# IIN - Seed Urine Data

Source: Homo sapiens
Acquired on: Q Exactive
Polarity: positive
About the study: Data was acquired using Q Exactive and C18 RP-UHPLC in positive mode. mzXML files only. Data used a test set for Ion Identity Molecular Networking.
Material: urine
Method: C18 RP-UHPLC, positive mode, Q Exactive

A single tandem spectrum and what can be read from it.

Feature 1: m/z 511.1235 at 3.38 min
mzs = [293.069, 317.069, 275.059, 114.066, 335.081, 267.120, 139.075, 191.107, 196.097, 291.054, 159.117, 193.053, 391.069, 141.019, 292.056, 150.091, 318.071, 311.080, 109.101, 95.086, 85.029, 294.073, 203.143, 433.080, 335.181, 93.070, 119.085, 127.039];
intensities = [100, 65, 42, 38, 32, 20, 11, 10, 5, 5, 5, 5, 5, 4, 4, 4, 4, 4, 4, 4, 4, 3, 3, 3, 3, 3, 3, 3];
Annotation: No confident match or formula.
